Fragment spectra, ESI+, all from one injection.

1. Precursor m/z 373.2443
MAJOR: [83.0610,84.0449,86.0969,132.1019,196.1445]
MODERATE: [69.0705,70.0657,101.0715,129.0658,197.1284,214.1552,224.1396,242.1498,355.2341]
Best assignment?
Tentatively Gln-Leu-Ile, CCC(C)C(NC(=O)C(CC(C)C)NC(=O)C(N)CCC(N)=O)C(=O)O or a related isomer (C17H32N4O5, [M+H]+). CE 27.5.
Possible structures for C17H32N4O5 [M+H]+ (probability): Gln-Ile-Leu, CCC(C)C(NC(=O)C(N)CCC(N)=O)C(=O)NC(CC(C)C)C(=O)O: 0.08; Gln-Leu-Ile, CCC(C)C(NC(=O)C(CC(C)C)NC(=O)C(N)CCC(N)=O)C(=O)O: 0.05; Gln-Leu-Leu, CC(C)CC(NC(=O)C(CC(C)C)NC(=O)C(N)CCC(N)=O)C(=O)O: 0.05; other: 0.82
Peaks: 69.0705 C5H9+; 70.0657 C4H8N+; 83.0610 C4H7N2+; 84.0449 C4H6NO+; 86.0969 C5H12N+; 101.0715 C4H9N2O+; 129.0658 C5H9N2O2+; 132.1019 C6H14NO2+; 196.1445 C10H18N3O+; 197.1284 C10H17N2O2+; 214.1552 C10H20N3O2+; 224.1396 C11H18N3O2+; 242.1498 C11H20N3O3+; 355.2341 C17H31N4O4+ loss of H2O

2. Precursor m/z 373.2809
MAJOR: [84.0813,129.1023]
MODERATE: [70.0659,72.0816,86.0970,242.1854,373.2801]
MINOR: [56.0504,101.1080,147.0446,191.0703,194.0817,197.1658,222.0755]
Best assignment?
Tentatively Leu-Lys-Leu, CC(C)CC(N)C(=O)NC(CCCCN)C(=O)NC(CC(C)C)C(=O)O or a related isomer (C18H36N4O4, [M+H]+). Class: Polypeptides. CE 27.5.
Peaks: 70.0659 C4H8N+; 72.0816 C4H10N+; 84.0813 C5H10N+; 86.0970 C5H12N+; 129.1023 C6H13N2O+; 373.2801 C18H37N4O4+ (precursor)

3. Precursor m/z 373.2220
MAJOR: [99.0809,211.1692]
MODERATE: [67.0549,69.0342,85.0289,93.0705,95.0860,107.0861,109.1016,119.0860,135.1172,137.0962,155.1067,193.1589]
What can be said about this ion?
C19H33O7+; most likely C19H32O7 as [M+H]+. No structure assigned. CE 27.5.
Peaks: 67.0549 C5H7+; 69.0342 C4H5O+; 85.0289 C4H5O2+; 93.0705 C7H9+; 95.0860 C7H11+; 99.0809 C6H11O+; 107.0861 C8H11+; 109.1016 C8H13+; 119.0860 C9H11+; 135.1172 C10H15+; 137.0962 C9H13O+; 155.1067 C9H15O2+; 193.1589 C13H21O+; 211.1692 C13H23O2+

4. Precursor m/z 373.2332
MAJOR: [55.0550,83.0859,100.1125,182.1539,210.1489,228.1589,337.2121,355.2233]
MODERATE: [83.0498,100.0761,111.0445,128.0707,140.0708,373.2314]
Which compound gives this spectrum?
[M+H]+ of C18H32N2O6, probably O=C(O)CCCCC(=O)NCCCCCCNC(=O)CCCCC(=O)O. CE 27.5.
Possible structures for C18H32N2O6 [M+H]+ (probability): O=C(O)CCCCC(=O)NCCCCCCNC(=O)CCCCC(=O)O: 0.74; other: 0.26
Peaks: 55.0550 C4H7+; 83.0498 C5H7O+; 83.0859 C6H11+; 100.0761 C5H10NO+; 100.1125 C6H14N+; 111.0445 C6H7O2+; 128.0707 C6H10NO2+; 140.0708 C7H10NO2+; 182.1539 C11H20NO+; 210.1489 C12H20NO2+; 228.1589 C12H22NO3+ from *CCCCCCNC(=O)CCCCC(=O)O; 337.2121 C18H29N2O4+ loss of 2 H2O; 355.2233 C18H31N2O5+ loss of H2O; 373.2314 C18H33N2O6+ (precursor)

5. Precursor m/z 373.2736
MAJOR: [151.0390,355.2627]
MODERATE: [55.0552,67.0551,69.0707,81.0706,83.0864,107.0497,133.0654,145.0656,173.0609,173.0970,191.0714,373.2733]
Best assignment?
C24H37O3+; most likely C24H36O3 as [M+H]+. No structure assigned. CE 27.5.
Possible structures for C24H36O3 [M+H]+ (probability): Ginkgolic acid 17:2, CCCCCC=CCC=CCCCCCCCc1cccc(O)c1C(=O)O: 0.27; other: 0.73
Peaks: 55.0552 C4H7+; 67.0551 C5H7+; 69.0707 C5H9+; 81.0706 C6H9+; 83.0864 C6H11+; 107.0497 C7H7O+; 133.0654 C9H9O+; 145.0656 C10H9O+; 151.0390 C8H7O3+; 173.0609 C11H9O2+; 173.0970 C12H13O+; 191.0714 C11H11O3+; 355.2627 C24H35O2+ loss of H2O; 373.2733 C24H37O3+ (precursor)

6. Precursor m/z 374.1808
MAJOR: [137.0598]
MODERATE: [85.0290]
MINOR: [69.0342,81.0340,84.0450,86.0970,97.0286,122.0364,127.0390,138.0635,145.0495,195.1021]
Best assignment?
Tentatively Zingerone I(2)-glucopyranoside, COc1cc(CCC(C)=O)ccc1OC1OC(CO)C(O)C(O)C1O or a related isomer (C17H24O8, [M+NH4]+). Class: Organooxygen compounds. CE 27.5.
Possible structures for C17H24O8 [M+NH4]+ (probability): Zingerone I(2)-glucopyranoside, COc1cc(CCC(C)=O)ccc1OC1OC(CO)C(O)C(O)C1O: 0.68; other: 0.32
Peaks: 85.0290 C4H5O2+; 137.0598 C8H9O2+

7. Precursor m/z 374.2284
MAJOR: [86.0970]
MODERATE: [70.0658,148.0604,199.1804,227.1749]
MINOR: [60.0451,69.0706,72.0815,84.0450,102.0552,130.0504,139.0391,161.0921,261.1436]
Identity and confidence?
Tentatively Ile-Ile-Glu, CCC(C)C(N)C(=O)NC(C(=O)NC(CCC(=O)O)C(=O)O)C(C)CC or a related isomer (C17H31N3O6, [M+H]+). CE 27.5.
Possible structures for C17H31N3O6 [M+H]+ (probability): Ile-Ile-Glu, CCC(C)C(N)C(=O)NC(C(=O)NC(CCC(=O)O)C(=O)O)C(C)CC: 0.17; Leu-Leu-Glu, CC(C)CC(N)C(=O)NC(CC(C)C)C(=O)NC(CCC(=O)O)C(=O)O: 0.10; Ile-Leu-Glu, CCC(C)C(N)C(=O)NC(CC(C)C)C(=O)NC(CCC(=O)O)C(=O)O: 0.07; Leu-Ile-Glu, CCC(C)C(NC(=O)C(N)CC(C)C)C(=O)NC(CCC(=O)O)C(=O)O: 0.05; other: 0.61
Peaks: 69.0706 C5H9+; 70.0658 C4H8N+; 86.0970 C5H12N+; 148.0604 C5H10NO4+; 199.1804 C11H23N2O+; 227.1749 C12H23N2O2+

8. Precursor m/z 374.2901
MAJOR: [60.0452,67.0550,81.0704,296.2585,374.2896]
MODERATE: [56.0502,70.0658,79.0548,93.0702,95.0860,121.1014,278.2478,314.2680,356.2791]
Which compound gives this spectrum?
C20H40NO5+; most likely C20H39NO5 as [M+H]+. No structure assigned. CE 27.5.
Peaks: 56.0502 C3H6N+; 60.0452 C2H6NO+; 67.0550 C5H7+; 70.0658 C4H8N+; 79.0548 C6H7+; 81.0704 C6H9+; 93.0702 C7H9+; 95.0860 C7H11+; 121.1014 C9H13+; 278.2478 C18H32NO+ loss of C2H8O4; 296.2585 C18H34NO2+ loss of C2H6O3; 356.2791 C20H38NO4+ loss of H2O; 374.2896 C20H40NO5+ (precursor)

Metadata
Source given for the study: Ginkgo biloba
Mass spectrometer: Q Exactive
Data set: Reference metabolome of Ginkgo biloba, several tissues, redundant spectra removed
